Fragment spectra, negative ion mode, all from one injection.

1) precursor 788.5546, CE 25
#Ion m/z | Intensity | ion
327.2297 | 100 | C22H31O2-
788.5569 | 54 | C46H79NO7P- (precursor)
478.3260 | 32 | C24H49NO6P-
283.2403 | 29 | C21H31-
281.2458 | 20 | C18H33O2-
419.2513 | 11 | 
701.5010 | 11 | 
460.3146 | 10 | 
387.1207 | 10 | 
472.7009 | 9 | 
196.0348 | 8 | 
277.0150 | 8 | 
366.0598 | 8 | 
160.1222 | 7 | 
Which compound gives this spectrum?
Ion C46H79NO7P-, likely [M-H]- of C46H80NO7P; structure open. Likely class: Glycerophospholipids. tR 11.4 min.

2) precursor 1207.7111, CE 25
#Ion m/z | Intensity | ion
1207.7094 | 100 | C63H110NaO16P2- (precursor)
279.2298 | 98 | C18H31O2-
152.9941 | 56 | 
591.2025 | 37 | 
769.4951 | 32 | 
415.2236 | 29 | C28H31O3-
853.4351 | 20 | 
486.8364 | 16 | 
615.8397 | 15 | 
324.9030 | 14 | 
897.2071 | 14 | 
356.9367 | 14 | C6H8NaO12P2-
Identity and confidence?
Best ion formula, uncertain: C63H110NaO16P2-. Another ion of the same compound would help confirm this. tR 11.3 min.

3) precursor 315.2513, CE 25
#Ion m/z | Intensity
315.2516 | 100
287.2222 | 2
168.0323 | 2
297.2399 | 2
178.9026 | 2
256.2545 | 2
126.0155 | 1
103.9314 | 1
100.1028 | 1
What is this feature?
Best ion formula, uncertain: C18H35O4-. A better scan would help confirm this. tR 11.2 min.

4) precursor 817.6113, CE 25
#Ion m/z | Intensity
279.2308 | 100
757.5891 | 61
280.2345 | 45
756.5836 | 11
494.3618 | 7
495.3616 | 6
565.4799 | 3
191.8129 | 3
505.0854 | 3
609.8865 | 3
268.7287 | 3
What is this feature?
Probably PC O-36:2, C44H86NO7P, as [M+HCOO]-. What was isolated is the M+1 isotope of that ion. tR 11.2 min.

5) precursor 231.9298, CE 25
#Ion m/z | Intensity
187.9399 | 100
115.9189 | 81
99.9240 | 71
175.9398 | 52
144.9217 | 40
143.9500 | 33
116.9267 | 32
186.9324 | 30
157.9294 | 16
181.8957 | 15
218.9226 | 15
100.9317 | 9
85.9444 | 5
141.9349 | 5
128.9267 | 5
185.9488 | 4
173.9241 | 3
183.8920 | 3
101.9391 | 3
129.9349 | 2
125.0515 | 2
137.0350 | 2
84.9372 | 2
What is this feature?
Likely inorganic or metal-containing ion. tR 11.2 min.

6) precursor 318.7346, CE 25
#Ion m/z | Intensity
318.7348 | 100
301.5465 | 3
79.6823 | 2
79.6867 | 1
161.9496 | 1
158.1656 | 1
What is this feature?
Likely inorganic or metal-containing ion. A better scan would help confirm this. tR 11.1 min.

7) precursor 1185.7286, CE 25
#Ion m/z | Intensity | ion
152.9939 | 100 | C3H6O5P-
433.2329 | 78 | C21H38O7P-
279.2309 | 73 | C18H31O2-
1185.7291 | 36 | C63H111O16P2- (precursor)
415.2230 | 33 | C21H36O6P-
695.4613 | 32 | C39H68O8P-
78.9573 | 24 | 
489.2563 | 5 | C38H33-
569.2285 | 5 | 
171.0047 | 4 | C3H8O6P-
769.4996 | 3 | 
96.9683 | 2 | 
831.4520 | 2 | 
Best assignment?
Ion C63H111O16P2-, likely [M-H]- of C63H112O16P2; structure open. tR 11.3 min.
Ranked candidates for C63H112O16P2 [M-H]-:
- 0.43 CCCCCC=CCC=CCCCCCCCC(=O)OCC(O)COP(=O)(O)OCC(O)COP(=O)(O)OCC(COC(=O)CCCCCCCC=CCC=CCCCCC)OC(=O)CCCCCCCC=CCC=CCCCCC
- 0.15 1,2,2'-trilinoleoyl-,1'-monolysocardiolipin, CCCCCC=CCC=CCCCCCCCC(=O)OCC(COP(=O)(O)OCC(O)COP(=O)(O)OCC(CO)OC(=O)CCCCCCCC=CCC=CCCCCC)OC(=O)CCCCCCCC=CCC=CCCCCC
- 0.42 other

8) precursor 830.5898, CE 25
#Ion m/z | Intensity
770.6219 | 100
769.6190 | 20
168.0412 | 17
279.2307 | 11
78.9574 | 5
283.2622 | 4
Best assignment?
Best ion formula, uncertain: C45H85NO10P-. A better scan would help confirm this. The spectrum may be mixed. tR 11.3 min.

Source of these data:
Instrument: Thermo Q Exactive Plus Orbitrap
Run type: pooled QC
Method: negative mode, reversed phase C18
This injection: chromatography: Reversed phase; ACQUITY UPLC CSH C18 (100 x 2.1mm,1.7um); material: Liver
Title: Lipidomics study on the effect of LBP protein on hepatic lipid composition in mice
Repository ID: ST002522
